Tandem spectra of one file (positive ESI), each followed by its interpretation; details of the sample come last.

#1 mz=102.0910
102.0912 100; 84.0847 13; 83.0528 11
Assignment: Best ion formula, uncertain: C5H12NO+. Possibly formed in the source. tR 46 s.

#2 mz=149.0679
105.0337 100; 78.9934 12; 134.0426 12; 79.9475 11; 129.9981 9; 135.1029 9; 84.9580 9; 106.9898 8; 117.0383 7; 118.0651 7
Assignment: No confident formula. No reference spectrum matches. tR 73 s.

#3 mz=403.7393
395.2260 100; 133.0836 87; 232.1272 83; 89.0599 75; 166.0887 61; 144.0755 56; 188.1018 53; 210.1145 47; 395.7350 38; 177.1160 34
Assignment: By mass alone: 89.0599 C4H9O2+. No confident formula. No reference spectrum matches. tR 184 s.

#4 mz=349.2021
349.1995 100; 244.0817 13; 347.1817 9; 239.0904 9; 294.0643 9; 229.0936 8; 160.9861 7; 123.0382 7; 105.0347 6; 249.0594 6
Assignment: Best ion formula, uncertain: C20H29O5+. A better scan would help confirm this. tR 236 s.

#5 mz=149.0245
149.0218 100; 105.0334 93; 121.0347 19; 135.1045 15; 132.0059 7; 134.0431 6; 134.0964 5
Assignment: Neutral losses: CO2 to 105.0334. No confident formula. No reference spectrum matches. tR 270 s.

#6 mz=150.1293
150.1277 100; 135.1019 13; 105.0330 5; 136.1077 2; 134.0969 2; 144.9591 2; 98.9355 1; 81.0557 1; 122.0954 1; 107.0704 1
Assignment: By mass alone: 134.0969 C9H12N+. No confident formula. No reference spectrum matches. tR 302 s.

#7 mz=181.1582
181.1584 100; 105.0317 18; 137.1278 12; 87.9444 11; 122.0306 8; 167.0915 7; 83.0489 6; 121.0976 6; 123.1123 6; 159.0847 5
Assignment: Best ion formula, uncertain: C12H21O+. tR 308 s.

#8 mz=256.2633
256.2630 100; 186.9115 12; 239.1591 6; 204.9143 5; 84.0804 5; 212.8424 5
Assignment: Best ion formula, uncertain: C16H34NO+. A better scan would help confirm this. tR 468 s.

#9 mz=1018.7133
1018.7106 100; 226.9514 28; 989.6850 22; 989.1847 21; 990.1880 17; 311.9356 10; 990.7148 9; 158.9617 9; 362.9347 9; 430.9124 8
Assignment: Neutral losses: CO to 990.7148. No confident formula. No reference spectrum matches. tR 607 s.

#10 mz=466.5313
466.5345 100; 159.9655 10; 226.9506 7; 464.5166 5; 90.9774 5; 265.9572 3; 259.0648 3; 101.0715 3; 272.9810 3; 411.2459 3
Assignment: Reads as inorganic or metal-containing ion. Estimated probability 0.65. tR 640 s.

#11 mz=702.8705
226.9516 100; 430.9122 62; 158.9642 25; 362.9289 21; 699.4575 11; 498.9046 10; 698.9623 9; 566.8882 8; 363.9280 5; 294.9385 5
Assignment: Probably not a sample metabolite as such: salt cluster ion, C10H6O16F6Na9+. Estimated probability 0.91. tR 655 s.

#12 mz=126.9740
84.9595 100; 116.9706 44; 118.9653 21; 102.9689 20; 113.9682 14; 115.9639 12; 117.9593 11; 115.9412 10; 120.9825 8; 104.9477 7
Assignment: Reads as inorganic or metal-containing ion. Estimated probability 0.80. tR 674 s.

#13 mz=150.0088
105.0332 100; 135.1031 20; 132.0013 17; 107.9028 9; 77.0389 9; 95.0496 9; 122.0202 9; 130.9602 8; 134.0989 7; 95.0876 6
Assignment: No confident formula. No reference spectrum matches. tR 739 s.

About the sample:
Organism or sample type: Homo sapiens
Mass spectrometer: maXis
Material: feces
Study: Danone fermentation study
Tags: fecal, fermentation, fermented foods
